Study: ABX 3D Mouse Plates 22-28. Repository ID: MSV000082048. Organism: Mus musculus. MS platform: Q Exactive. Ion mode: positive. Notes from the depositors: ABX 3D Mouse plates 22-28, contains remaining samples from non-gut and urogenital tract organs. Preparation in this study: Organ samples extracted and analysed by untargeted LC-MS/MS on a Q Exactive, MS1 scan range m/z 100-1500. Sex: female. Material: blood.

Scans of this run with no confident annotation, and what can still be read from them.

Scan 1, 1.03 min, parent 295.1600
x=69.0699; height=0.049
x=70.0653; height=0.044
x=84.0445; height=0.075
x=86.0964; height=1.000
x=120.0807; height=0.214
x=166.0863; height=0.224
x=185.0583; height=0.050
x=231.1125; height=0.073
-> By mass alone: 120.0807 C8H10N+, 86.0964 C5H12N+, 84.0445 C4H6NO+. Commonly read as 120.0807 (phenylalanine immonium), 86.0964 (leucine or isoleucine immonium), though other structures fit. Ranked ion formulas (unconfirmed): C10H23N4O6+ (84% of fragment height). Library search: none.

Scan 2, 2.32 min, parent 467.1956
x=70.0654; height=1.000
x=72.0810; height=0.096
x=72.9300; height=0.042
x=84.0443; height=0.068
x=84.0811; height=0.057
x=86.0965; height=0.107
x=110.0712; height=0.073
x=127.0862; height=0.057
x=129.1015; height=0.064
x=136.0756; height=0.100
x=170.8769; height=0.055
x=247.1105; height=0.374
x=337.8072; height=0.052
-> Ranked ion formulas (unconfirmed): C29H27N2O4+ (76% of fragment height). The first would be C29H26N2O4 as [M+H]+. Assuming C29H27N2O4+: fragment formulas: 247.1105 C18H15O+, 136.0756 C8H10NO+, 129.1015 C6H13N2O+, 127.0862 C6H11N2O+, 86.0965 C5H12N+, 84.0811 C5H10N+, 84.0443 C4H6NO+, 72.0810 C4H10N+, 70.0654 C4H8N+. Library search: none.

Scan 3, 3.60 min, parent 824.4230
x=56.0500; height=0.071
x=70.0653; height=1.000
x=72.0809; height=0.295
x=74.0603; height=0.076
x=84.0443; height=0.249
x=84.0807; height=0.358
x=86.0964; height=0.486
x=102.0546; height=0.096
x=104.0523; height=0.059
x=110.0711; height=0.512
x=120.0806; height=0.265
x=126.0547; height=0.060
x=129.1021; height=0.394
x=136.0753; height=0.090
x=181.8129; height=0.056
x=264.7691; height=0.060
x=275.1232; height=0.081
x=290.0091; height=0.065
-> By mass alone: 136.0753 C8H10NO+, 129.1021 C6H13N2O+, 126.0547 C6H8NO2+, 120.0806 C8H10N+, 110.0711 C5H8N3+, 102.0546 C4H8NO2+, 86.0964 C5H12N+, 84.0807 C5H10N+, 84.0443 C4H6NO+, 74.0603 C3H8NO+, 72.0809 C4H10N+, 70.0653 C4H8N+, 56.0500 C3H6N+. Commonly read as 120.0806 (phenylalanine immonium), 110.0711 (histidine immonium), 86.0964 (leucine or isoleucine immonium), though other structures fit. Formula: undetermined. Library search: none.

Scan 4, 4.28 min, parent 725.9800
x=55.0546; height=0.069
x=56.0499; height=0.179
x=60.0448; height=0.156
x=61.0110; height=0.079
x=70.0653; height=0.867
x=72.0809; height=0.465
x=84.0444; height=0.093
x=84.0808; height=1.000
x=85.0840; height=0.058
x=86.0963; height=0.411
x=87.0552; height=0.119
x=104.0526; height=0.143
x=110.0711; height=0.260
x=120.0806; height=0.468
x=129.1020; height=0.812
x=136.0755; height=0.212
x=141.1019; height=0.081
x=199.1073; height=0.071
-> By mass alone: 141.1019 C7H13N2O+, 136.0755 C8H10NO+, 129.1020 C6H13N2O+, 120.0806 C8H10N+, 110.0711 C5H8N3+, 87.0552 C3H7N2O+, 86.0963 C5H12N+, 84.0808 C5H10N+, 84.0444 C4H6NO+, 72.0809 C4H10N+, 70.0653 C4H8N+, 60.0448 C2H6NO+, 56.0499 C3H6N+, 55.0546 C4H7+. Commonly read as 136.0755 (tyrosine immonium), 120.0806 (phenylalanine immonium), 110.0711 (histidine immonium), though other structures fit. Formula: undetermined. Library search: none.

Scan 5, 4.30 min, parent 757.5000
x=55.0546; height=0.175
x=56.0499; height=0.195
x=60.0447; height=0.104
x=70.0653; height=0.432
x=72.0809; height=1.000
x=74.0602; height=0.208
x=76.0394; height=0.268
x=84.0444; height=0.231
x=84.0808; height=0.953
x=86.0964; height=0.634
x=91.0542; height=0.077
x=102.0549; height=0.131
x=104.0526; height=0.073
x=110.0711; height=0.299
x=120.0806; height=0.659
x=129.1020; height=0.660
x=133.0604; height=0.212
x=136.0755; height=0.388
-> By mass alone: 136.0755 C8H10NO+, 129.1020 C6H13N2O+, 120.0806 C8H10N+, 110.0711 C5H8N3+, 102.0549 C4H8NO2+, 91.0542 C7H7+, 86.0964 C5H12N+, 84.0808 C5H10N+, 84.0444 C4H6NO+, 76.0394 C2H6NO2+, 74.0602 C3H8NO+, 72.0809 C4H10N+, 70.0653 C4H8N+, 60.0447 C2H6NO+, 56.0499 C3H6N+, 55.0546 C4H7+. Commonly read as 136.0755 (tyrosine immonium), 120.0806 (phenylalanine immonium), 110.0711 (histidine immonium), though other structures fit. Formula: undetermined. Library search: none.

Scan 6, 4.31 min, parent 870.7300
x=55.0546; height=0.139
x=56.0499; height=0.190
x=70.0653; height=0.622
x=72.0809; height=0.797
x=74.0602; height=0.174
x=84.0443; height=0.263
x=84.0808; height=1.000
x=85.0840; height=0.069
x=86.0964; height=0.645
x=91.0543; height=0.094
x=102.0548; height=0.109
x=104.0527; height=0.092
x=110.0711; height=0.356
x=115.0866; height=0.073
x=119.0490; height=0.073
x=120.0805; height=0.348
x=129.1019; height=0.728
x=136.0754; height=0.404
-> By mass alone: 136.0754 C8H10NO+, 129.1019 C6H13N2O+, 120.0805 C8H10N+, 115.0866 C5H11N2O+, 110.0711 C5H8N3+, 102.0548 C4H8NO2+, 91.0543 C7H7+, 86.0964 C5H12N+, 84.0808 C5H10N+, 84.0443 C4H6NO+, 74.0602 C3H8NO+, 72.0809 C4H10N+, 70.0653 C4H8N+, 56.0499 C3H6N+, 55.0546 C4H7+. Commonly read as 136.0754 (tyrosine immonium), 120.0805 (phenylalanine immonium), 110.0711 (histidine immonium), though other structures fit. Formula: undetermined. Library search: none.

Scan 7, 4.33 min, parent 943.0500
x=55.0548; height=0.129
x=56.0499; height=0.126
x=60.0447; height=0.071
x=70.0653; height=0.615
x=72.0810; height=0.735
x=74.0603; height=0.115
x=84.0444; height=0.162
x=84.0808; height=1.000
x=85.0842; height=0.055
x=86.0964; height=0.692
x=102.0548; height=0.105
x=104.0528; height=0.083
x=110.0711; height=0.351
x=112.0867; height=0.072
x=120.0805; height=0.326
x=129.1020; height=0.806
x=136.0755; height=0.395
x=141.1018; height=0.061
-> By mass alone: 141.1018 C7H13N2O+, 136.0755 C8H10NO+, 129.1020 C6H13N2O+, 120.0805 C8H10N+, 112.0867 C5H10N3+, 110.0711 C5H8N3+, 102.0548 C4H8NO2+, 86.0964 C5H12N+, 84.0808 C5H10N+, 84.0444 C4H6NO+, 74.0603 C3H8NO+, 72.0810 C4H10N+, 70.0653 C4H8N+, 60.0447 C2H6NO+, 56.0499 C3H6N+. Commonly read as 136.0755 (tyrosine immonium), 120.0805 (phenylalanine immonium), 110.0711 (histidine immonium), though other structures fit. Formula: undetermined. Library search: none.

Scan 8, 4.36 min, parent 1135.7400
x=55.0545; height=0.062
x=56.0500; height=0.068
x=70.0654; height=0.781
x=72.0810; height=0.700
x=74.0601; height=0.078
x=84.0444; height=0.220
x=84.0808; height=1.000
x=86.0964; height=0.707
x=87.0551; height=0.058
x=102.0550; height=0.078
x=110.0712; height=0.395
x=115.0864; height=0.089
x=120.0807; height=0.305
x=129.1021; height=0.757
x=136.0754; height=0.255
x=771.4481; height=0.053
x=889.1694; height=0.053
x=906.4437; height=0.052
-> By mass alone: 136.0754 C8H10NO+, 129.1021 C6H13N2O+, 120.0807 C8H10N+, 115.0864 C5H11N2O+, 110.0712 C5H8N3+, 102.0550 C4H8NO2+, 87.0551 C3H7N2O+, 86.0964 C5H12N+, 84.0808 C5H10N+, 84.0444 C4H6NO+, 74.0601 C3H8NO+, 72.0810 C4H10N+, 70.0654 C4H8N+, 56.0500 C3H6N+, 55.0545 C4H7+. Commonly read as 136.0754 (tyrosine immonium), 120.0807 (phenylalanine immonium), 110.0712 (histidine immonium), though other structures fit. Formula: undetermined. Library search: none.
